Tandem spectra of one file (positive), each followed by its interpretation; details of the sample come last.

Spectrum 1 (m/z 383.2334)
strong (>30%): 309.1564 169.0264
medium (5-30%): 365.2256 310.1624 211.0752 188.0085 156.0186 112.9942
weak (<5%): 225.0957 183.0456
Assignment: Tentative composition C23H31N2O3+. This ion alone may not settle the call. Some main peaks are unassigned, so the spectrum may be mixed. It comes off at 1.1 min.

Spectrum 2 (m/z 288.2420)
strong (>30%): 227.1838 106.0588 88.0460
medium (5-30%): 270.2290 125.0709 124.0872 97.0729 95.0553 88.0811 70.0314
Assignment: Small ions: 124.0872 C6H10N3+. Formula: undetermined. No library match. It comes off at 1.1 min.

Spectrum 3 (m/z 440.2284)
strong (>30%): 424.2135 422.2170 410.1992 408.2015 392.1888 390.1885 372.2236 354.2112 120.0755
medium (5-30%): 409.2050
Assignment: Neutral losses: H2O to 422.2170, CH4O to 408.2015. Formula: undetermined. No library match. It comes off at 1.2 min.

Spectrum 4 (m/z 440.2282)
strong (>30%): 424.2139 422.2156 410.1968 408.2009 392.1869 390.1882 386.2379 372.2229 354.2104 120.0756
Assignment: Neutral losses: CH4O to 408.2009. Formula: undetermined. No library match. It comes off at 1.2 min.

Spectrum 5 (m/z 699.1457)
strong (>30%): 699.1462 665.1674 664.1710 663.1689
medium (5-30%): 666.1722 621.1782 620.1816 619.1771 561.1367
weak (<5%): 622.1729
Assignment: Neutral losses: HCl to 663.1689, HPO3 to 619.1771. Formula: undetermined. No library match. It comes off at 1.3 min.

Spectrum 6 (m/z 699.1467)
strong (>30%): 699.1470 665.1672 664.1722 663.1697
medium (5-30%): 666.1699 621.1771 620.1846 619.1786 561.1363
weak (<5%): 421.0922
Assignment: Neutral losses: HCl to 663.1697, HPO3 to 619.1786. Formula: undetermined. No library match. It comes off at 1.3 min.

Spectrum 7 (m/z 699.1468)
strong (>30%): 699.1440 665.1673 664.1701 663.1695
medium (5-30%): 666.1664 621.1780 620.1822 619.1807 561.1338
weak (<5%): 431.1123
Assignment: Neutral losses: HCl to 663.1695, HPO3 to 619.1807. Formula: undetermined. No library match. It comes off at 1.3 min.

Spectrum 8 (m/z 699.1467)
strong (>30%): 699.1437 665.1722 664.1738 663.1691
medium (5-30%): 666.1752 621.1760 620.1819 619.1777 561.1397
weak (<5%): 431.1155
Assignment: Neutral losses: HCl to 663.1691, HPO3 to 619.1777. Formula: undetermined. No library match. It comes off at 1.4 min.

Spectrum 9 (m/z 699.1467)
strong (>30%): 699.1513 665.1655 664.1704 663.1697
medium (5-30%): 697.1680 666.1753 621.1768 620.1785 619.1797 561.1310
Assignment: Neutral losses: HCl to 663.1697, HPO3 to 619.1797. Formula: undetermined. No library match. It comes off at 1.4 min.

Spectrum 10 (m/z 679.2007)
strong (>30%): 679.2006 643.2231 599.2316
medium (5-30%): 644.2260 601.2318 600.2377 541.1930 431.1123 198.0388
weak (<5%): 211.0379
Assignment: Neutral losses: HCl to 643.2231, HPO3 to 599.2316. Formula: undetermined. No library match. It comes off at 1.4 min.

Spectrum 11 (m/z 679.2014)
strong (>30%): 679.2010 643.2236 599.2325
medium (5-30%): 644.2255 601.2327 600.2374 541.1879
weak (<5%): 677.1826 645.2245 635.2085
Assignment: Neutral losses: HCl to 643.2236, HPO3 to 599.2325. Formula: undetermined. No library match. It comes off at 1.5 min.

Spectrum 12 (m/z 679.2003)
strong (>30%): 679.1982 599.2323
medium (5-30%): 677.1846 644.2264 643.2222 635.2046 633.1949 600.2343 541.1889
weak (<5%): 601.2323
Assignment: Neutral losses: HCl to 643.2222, CH2O2 to 633.1949, HPO3 to 599.2323. Formula: undetermined. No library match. It comes off at 1.5 min.

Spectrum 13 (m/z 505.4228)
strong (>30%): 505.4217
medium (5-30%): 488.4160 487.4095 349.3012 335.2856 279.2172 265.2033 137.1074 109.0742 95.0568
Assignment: Small ions: 137.1074 C8H13N2+. Formula: undetermined. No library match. It comes off at 1.5 min.

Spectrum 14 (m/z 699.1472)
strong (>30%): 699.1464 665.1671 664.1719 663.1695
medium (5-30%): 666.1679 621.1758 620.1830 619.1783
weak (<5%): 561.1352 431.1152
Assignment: Neutral losses: HCl to 663.1695, HPO3 to 619.1783. Formula: undetermined. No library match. It comes off at 1.6 min.

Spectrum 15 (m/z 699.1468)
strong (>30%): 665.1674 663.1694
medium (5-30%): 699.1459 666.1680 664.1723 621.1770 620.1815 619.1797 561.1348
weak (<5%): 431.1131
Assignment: Neutral losses: HCl to 663.1694, HPO3 to 619.1797. Formula: undetermined. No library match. It comes off at 1.7 min.

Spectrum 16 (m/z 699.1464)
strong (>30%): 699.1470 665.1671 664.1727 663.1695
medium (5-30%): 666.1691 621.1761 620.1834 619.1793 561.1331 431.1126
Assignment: Neutral losses: HCl to 663.1695, HPO3 to 619.1793. Formula: undetermined. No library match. It comes off at 1.7 min.

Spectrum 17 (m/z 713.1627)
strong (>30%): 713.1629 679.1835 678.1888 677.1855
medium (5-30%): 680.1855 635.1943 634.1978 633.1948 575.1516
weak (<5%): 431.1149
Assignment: Neutral losses: HCl to 677.1855, HPO3 to 633.1948. Formula: undetermined. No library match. It comes off at 1.7 min.

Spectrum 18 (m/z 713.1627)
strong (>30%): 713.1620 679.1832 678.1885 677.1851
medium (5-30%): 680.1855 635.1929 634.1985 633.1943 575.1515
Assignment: Neutral losses: HCl to 677.1851, HPO3 to 633.1943. Formula: undetermined. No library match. It comes off at 1.8 min.

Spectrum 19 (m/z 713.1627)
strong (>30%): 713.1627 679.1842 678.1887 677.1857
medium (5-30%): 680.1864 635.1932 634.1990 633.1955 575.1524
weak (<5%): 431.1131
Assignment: Neutral losses: HCl to 677.1857, HPO3 to 633.1955. Formula: undetermined. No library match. It comes off at 1.8 min.

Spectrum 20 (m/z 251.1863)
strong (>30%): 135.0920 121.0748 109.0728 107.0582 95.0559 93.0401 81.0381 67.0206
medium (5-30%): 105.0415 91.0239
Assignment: Small ions: 135.0920 C8H11N2+. Formula: undetermined. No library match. It comes off at 1.8 min.

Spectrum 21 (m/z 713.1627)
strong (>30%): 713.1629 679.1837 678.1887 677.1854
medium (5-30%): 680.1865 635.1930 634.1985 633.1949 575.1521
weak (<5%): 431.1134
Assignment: Neutral losses: HCl to 677.1854, HPO3 to 633.1949. Formula: undetermined. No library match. It comes off at 1.8 min.

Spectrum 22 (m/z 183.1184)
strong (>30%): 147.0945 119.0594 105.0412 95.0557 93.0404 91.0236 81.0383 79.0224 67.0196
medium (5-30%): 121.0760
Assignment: Formula: undetermined. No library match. It comes off at 1.8 min.

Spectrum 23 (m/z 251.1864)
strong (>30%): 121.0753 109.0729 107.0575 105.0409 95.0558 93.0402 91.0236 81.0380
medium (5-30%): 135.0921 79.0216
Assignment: Small ions: 135.0921 C8H11N2+. Formula: undetermined. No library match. It comes off at 1.8 min.

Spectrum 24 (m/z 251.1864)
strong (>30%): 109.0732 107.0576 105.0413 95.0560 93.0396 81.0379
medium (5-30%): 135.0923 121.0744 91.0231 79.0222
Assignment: Small ions: 135.0923 C8H11N2+. Formula: undetermined. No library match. It comes off at 1.9 min.

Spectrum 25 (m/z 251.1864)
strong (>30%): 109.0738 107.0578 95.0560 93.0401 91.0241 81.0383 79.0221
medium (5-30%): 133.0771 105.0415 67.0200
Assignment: Formula: undetermined. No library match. It comes off at 1.9 min.

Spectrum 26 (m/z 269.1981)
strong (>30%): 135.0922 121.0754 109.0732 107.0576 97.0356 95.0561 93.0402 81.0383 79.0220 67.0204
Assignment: Small ions: 135.0922 C8H11N2+, 121.0754 C7H9N2+. Formula: undetermined. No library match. It comes off at 1.9 min.

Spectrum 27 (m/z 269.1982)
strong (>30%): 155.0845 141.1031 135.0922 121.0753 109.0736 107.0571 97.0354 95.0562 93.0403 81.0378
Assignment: Small ions: 135.0922 C8H11N2+. Formula: undetermined. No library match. It comes off at 1.9 min.

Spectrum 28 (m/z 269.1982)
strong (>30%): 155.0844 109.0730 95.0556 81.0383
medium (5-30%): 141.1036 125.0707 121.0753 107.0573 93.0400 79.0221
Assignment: Small ions: 125.0707 C6H9N2O+. Formula: undetermined. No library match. It comes off at 1.9 min.

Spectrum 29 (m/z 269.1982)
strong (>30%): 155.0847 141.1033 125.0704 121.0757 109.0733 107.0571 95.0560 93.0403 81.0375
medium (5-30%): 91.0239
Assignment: Small ions: 121.0757 C7H9N2+. Formula: undetermined. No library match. It comes off at 2.0 min.

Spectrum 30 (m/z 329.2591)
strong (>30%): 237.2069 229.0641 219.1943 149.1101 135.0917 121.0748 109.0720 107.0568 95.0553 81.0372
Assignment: [M+H]+ of C21H32N2O; probably Stanozolol, CC12Cc3c[nH]nc3CC1CCC1C2CCC2(C)C1CCC2(C)O or a near isomer. Some main peaks are unassigned, so the spectrum may be mixed. It comes off at 2.0 min.

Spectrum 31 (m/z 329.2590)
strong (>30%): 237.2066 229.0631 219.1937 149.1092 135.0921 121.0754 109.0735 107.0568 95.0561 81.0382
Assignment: [M+H]+ of C21H32N2O; probably Stanozolol, CC12Cc3c[nH]nc3CC1CCC1C2CCC2(C)C1CCC2(C)O or a near isomer. Some main peaks are unassigned, so the spectrum may be mixed. It comes off at 2.0 min.

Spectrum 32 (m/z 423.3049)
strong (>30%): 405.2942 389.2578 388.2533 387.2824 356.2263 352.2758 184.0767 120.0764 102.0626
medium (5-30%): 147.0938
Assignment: Neutral losses: H2O to 405.2942, 2 H2O to 387.2824. Formula: undetermined. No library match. It comes off at 2.1 min.

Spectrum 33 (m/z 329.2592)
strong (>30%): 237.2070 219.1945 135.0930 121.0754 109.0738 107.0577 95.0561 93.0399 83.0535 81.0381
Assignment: [M+H]+ of C21H32N2O; probably Stanozolol, CC12Cc3c[nH]nc3CC1CCC1C2CCC2(C)C1CCC2(C)O or a near isomer. Some main peaks are unassigned, so the spectrum may be mixed. It comes off at 2.2 min.

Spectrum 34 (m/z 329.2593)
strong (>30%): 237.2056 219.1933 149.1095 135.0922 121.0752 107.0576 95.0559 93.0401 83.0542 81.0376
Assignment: [M+H]+ of C21H32N2O; probably Stanozolol, CC12Cc3c[nH]nc3CC1CCC1C2CCC2(C)C1CCC2(C)O or a near isomer. Some main peaks are unassigned, so the spectrum may be mixed. It comes off at 2.2 min.

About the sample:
Source: Lyngbya sp.
Instrument: impact HD
Material: cyanobacterial biomass
Latitude and longitude as deposited: 4.27 S, 152.34 E
Setting: Papua New Guinea
Shrimp association: shrimp
Extract: dichloromethane-methanol (2:1)
Title: Moorena bouillonii extracts
Tags: Cyanobacterium, Moorena bouillonii
